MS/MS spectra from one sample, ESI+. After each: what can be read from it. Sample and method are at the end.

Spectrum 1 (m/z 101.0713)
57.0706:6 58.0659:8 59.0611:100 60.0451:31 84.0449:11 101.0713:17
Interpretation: Tentative composition C4H9N2O+. Confidence 0.88. It comes off at 345 s.
Peak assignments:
- 58.0659 C3H8N+ (HNCO lost)
- 59.0611 C2H7N2+ (C2H2O lost)
- 60.0451 C2H6NO+ (C2H3N lost)
- 84.0449 C4H6NO+ (NH3 lost)
- 101.0713 C4H9N2O+ precursor

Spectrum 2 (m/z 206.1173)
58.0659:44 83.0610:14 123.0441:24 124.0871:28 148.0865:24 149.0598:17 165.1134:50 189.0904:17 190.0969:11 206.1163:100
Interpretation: Losses from the precursor: NH3 to 189.0904. Fragments with one fitting formula: 123.0441 C7H7O2+, 83.0610 C4H7N2+, 58.0659 C3H8N+. It comes off at 350 s.

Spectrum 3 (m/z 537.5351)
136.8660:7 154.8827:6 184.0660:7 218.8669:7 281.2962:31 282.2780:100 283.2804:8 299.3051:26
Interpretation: The ion is C34H69N2O2+. This scan alone may not settle the call. It comes off at 326 s.

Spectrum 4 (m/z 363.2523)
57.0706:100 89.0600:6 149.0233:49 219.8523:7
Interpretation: Likely Diheptyl phthalate, CCCCCCCOC(=O)c1ccccc1C(=O)OCCCCCCC or a close isomer (C22H34O4, [M+H]+). Confidence 0.72. It comes off at 169 s.
Ranked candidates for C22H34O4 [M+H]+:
- Diisoheptyl phthalate, CC(C)CCCCOC(=O)c1ccccc1C(=O)OCCCCC(C)C 0.13
- Diheptyl phthalate, CCCCCCCOC(=O)c1ccccc1C(=O)OCCCCCCC 0.07
- something else 0.80
Peak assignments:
- 57.0706 C4H9+
- 149.0233 C8H5O3+

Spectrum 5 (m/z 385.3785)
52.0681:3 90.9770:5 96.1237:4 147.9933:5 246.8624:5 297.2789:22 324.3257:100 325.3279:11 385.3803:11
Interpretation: Ion C23H49N2O2+, likely [M+H]+ of C23H48N2O2; structure open. Confidence 0.71. It comes off at 358 s.
Ranked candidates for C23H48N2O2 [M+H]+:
- N,N-dimethyl-3-(octadecanoylamino)propan-1-amine oxide, CCCCCCCCCCCCCCCCCC(=O)NCCC[N+](C)(C)[O-] 0.49
- something else 0.51
Peak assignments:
- 297.2789 C19H37O2+ (C4H12N2 lost)
- 324.3257 C21H42NO+ (C2H7NO lost)
- 385.3803 C23H49N2O2+ precursor

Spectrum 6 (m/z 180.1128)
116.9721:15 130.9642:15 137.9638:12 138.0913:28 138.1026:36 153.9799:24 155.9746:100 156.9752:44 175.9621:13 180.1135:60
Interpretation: Ion C9H14N3O+, likely [M+H]+ of C9H13N3O; structure open. It comes off at 347 s.

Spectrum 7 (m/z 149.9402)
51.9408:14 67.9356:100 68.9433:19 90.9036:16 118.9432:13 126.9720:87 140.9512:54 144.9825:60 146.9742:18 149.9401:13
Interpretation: Reads as inorganic or metal-containing ion. Confidence 0.80. It comes off at 366 s.

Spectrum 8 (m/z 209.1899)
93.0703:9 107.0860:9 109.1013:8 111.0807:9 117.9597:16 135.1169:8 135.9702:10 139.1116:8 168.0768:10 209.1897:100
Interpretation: Tentative composition C14H25O+. Confidence 0.86. It comes off at 159 s.
Peak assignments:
- 93.0703 C7H9+ (C7H16O lost)
- 107.0860 C8H11+ (C6H14O lost)
- 109.1013 C8H13+ (C6H12O lost)
- 111.0807 C7H11O+ (C7H14 lost)
- 135.1169 C10H15+ (C4H10O lost)
- 139.1116 C9H15O+ (C5H10 lost)
- 209.1897 C14H25O+ precursor

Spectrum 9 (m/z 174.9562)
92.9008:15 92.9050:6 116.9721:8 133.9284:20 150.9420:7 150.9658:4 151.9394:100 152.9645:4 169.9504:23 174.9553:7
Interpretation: Reads as inorganic or metal-containing ion. Confidence 0.80. It comes off at 364 s.

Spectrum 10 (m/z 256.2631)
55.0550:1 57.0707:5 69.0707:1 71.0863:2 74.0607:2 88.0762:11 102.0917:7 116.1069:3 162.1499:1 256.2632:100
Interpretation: Likely Palmitamide, CCCCCCCCCCCCCCCC(N)=O or a close isomer (C16H33NO, [M+H]+). Likely class: Fatty Acyls. Confidence 0.86. It comes off at 165 s.
Ranked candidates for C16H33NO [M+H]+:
- Palmitamide, CCCCCCCCCCCCCCCC(N)=O 0.86
- something else 0.14
Peak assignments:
- 55.0550 C4H7+
- 57.0707 C4H9+ (C12H25NO lost)
- 69.0707 C5H9+ (C11H25NO lost)
- 71.0863 C5H11+ (C11H23NO lost)
- 74.0607 C3H8NO+ (C13H26 lost)
- 88.0762 C4H10NO+ (C12H24 lost)
- 102.0917 C5H12NO+ (C11H22 lost)
- 116.1069 C6H14NO+ (C10H20 lost)
- 256.2632 C16H34NO+ precursor

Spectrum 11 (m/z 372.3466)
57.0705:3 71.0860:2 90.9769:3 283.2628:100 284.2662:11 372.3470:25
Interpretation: Tentatively 2-hexadecanoyloxyethyl-(2-hydroxyethyl)-dimethylazanium, CCCCCCCCCCCCCCCC(=O)OCC[N+](C)(C)CCO or a related isomer (C22H46NO3, [M]+). Confidence 0.52. It comes off at 350 s.
Ranked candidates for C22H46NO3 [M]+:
- 2-hexadecanoyloxyethyl-(2-hydroxyethyl)-dimethylazanium, CCCCCCCCCCCCCCCC(=O)OCC[N+](C)(C)CCO 0.47
- something else 0.53
Peak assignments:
- 283.2628 C18H35O2+ (C4H11NO lost)
- 372.3470 C22H46NO3+ precursor

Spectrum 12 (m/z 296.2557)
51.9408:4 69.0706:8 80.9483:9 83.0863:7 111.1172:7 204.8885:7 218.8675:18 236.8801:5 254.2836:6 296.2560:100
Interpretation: Tentative composition C16H35NNaO2+. This ion alone may not settle the call. It comes off at 355 s.

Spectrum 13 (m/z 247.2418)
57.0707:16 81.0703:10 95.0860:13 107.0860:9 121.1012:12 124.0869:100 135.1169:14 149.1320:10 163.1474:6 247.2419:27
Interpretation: The ion is C18H31+. Some main peaks are unassigned, so the spectrum may be mixed. It comes off at 157 s.

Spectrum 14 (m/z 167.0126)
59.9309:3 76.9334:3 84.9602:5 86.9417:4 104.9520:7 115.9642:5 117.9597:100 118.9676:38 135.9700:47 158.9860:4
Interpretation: Reads as inorganic or metal-containing ion. Confidence 0.80. It comes off at 365 s.

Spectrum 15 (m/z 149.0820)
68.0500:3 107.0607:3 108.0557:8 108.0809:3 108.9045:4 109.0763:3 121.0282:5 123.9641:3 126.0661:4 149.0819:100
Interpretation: The ion is C7H9N4+. It comes off at 344 s.

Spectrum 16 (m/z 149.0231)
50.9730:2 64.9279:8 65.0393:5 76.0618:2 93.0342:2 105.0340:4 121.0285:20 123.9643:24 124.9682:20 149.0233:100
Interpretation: The ion is C8H5O3+. It comes off at 176 s.

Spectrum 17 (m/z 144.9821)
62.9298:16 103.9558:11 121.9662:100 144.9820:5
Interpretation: Reads as inorganic or metal-containing ion. Confidence 0.80. It comes off at 163 s.

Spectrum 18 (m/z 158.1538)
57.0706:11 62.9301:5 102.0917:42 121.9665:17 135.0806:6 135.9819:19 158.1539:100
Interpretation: Ion C9H20NO+, likely [M+H]+ of C9H19NO; structure open. Confidence 0.82. It comes off at 345 s.
Ranked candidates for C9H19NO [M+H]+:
- N-(2-methylpropyl)pentanamide, CCCCC(=O)NCC(C)C 0.06
- N,N-dibutylformamide, CCCCN(C=O)CCCC 0.05
- something else 0.89
Peak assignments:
- 57.0706 C4H9+ (C5H11NO lost)
- 102.0917 C5H12NO+ (C4H8 lost)
- 158.1539 C9H20NO+ precursor

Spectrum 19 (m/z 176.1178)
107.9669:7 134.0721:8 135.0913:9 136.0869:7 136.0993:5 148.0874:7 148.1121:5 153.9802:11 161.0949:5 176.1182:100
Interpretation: The ion is C10H14N3+. Confidence 0.99. It comes off at 347 s.
Peak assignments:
- 134.0721 C7H8N3+ (C3H6 lost)
- 135.0913 C8H11N2+ (C2H3N lost)
- 136.0869 C7H10N3+ (C3H4 lost)
- 136.0993 C8H12N2+•
- 148.0874 C8H10N3+ (C2H4 lost)
- 161.0949 C9H11N3+•
- 176.1182 C10H14N3+ precursor

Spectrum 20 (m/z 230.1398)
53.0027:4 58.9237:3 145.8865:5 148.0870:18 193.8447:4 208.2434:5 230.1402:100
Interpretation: The ion is C12H16N5+. This scan alone may not settle the call. It comes off at 343 s.

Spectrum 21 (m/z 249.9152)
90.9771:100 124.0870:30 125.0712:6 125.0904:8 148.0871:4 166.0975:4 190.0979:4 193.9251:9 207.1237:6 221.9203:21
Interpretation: Reads as inorganic or metal-containing ion. This scan alone may not settle the call. Confidence 0.78. It comes off at 349 s.

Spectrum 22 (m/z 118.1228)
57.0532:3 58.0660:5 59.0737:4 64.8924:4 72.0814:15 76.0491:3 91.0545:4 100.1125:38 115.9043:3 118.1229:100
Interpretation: [M+H]+ of C6H15NO, probably N,N-Diethylethanolamine, CCN(CC)CCO. Confidence 0.78. It comes off at 173 s.
Ranked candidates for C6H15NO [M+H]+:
- N,N-Diethylethanolamine, CCN(CC)CCO 0.78
- something else 0.22
Peak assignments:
- 58.0660 C3H8N+ (C3H8O lost)
- 72.0814 C4H10N+ (C2H6O lost)
- 100.1125 C6H14N+ (H2O lost)
- 118.1229 C6H16NO+ precursor

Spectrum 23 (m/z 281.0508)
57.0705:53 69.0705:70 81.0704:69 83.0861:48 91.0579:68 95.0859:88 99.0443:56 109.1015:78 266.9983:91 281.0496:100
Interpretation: Fragments with one fitting formula: 69.0705 C5H9+, 57.0705 C4H9+. It comes off at 156 s.

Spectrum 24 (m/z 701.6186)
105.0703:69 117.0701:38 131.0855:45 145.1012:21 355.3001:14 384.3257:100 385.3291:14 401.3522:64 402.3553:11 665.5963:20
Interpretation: Tentative composition C44H81N2O4+. Likely class: Fatty Acyls. Confidence 0.67. It comes off at 179 s.
Ranked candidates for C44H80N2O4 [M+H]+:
- CCCCCCC(O)CCCCCCCCCCC(=O)NCc1cccc(CNC(=O)CCCCCCCCCCC(O)CCCCCC)c1 0.43
- something else 0.57
Peak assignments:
- 105.0703 C8H9+
- 117.0701 C9H9+
- 131.0855 C10H11+
- 145.1012 C11H13+
- 355.3001 C25H39O+
- 384.3257 C26H42NO+
- 401.3522 C26H45N2O+

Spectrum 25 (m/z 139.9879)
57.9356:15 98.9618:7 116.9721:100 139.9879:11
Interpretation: Reads as inorganic or metal-containing ion. Confidence 0.80. It comes off at 233 s.

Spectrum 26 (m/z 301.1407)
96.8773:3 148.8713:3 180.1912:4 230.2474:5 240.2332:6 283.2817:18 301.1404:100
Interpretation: Tentative composition C16H22NaO4+. It comes off at 156 s.

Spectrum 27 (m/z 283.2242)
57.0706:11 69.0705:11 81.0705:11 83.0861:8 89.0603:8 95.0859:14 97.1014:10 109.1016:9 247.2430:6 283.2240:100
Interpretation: Fragments with one fitting formula: 89.0603 C4H9O2+, 83.0861 C6H11+, 81.0705 C6H9+, 69.0705 C5H9+, 57.0706 C4H9+. Commonly read as 89.0603 (polyethylene glycol unit), though other structures fit. It comes off at 158 s.

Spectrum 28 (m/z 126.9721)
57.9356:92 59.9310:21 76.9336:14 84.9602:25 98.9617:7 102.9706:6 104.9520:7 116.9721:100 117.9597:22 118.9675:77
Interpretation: Reads as inorganic or metal-containing ion. Confidence 0.80. It comes off at 361 s.

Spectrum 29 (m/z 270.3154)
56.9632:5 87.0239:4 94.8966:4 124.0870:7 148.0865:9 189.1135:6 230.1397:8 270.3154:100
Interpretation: Tentative composition C18H40N+. It comes off at 356 s.

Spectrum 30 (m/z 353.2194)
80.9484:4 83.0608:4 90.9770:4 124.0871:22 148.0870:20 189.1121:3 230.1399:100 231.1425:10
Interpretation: Fragments with one fitting formula: 148.0870 C8H10N3+, 124.0871 C6H10N3+. It comes off at 359 s.

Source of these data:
Organism listed for the study: Rattus norvegicus
Instrument: Q Exactive
Run details: method: wash method
Study: ONR Primary - Stool and Plasma
Keywords: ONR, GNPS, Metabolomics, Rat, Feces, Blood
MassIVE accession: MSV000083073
